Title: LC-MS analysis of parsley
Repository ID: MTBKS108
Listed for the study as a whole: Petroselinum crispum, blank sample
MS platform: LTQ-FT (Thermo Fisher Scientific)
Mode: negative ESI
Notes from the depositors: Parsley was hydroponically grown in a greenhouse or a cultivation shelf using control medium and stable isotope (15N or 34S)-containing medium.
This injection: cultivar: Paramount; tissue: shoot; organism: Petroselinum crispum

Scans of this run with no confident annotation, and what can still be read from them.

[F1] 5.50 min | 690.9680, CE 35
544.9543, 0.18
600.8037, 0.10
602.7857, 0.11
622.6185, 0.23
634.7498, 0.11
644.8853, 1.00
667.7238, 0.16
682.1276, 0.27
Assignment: Reads as inorganic or metal-containing ion. Confidence 0.65.

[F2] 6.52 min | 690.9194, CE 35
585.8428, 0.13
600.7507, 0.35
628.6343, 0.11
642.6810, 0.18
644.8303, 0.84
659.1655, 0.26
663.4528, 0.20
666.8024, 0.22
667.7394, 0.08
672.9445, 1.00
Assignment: Reads as inorganic or metal-containing ion. Confidence 0.65. The spectrum may be mixed.

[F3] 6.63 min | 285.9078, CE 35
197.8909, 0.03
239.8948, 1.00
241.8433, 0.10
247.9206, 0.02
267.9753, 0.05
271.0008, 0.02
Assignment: Reads as inorganic or metal-containing ion. Confidence 0.65.

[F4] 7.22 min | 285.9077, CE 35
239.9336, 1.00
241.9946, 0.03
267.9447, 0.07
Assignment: Reads as inorganic or metal-containing ion. Confidence 0.65.

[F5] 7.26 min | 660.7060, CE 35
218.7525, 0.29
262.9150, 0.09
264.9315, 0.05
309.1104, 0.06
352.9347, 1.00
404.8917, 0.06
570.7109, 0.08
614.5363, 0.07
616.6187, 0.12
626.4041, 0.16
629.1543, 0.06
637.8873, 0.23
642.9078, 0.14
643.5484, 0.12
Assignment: Reads as inorganic or metal-containing ion. Confidence 0.65.

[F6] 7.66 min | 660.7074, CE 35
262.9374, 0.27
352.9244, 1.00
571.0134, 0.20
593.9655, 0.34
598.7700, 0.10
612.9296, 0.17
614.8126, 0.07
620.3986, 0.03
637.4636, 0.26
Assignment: Reads as inorganic or metal-containing ion. Confidence 0.65.

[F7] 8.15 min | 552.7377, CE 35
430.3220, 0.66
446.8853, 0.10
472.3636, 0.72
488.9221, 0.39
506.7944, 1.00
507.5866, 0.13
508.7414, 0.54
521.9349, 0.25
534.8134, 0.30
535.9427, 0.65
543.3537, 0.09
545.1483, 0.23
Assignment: Reads as inorganic or metal-containing ion. Confidence 0.65. The spectrum may be mixed.

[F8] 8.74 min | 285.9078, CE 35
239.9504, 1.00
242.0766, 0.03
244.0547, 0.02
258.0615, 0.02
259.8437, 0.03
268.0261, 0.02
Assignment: Reads as inorganic or metal-containing ion. Confidence 0.65.
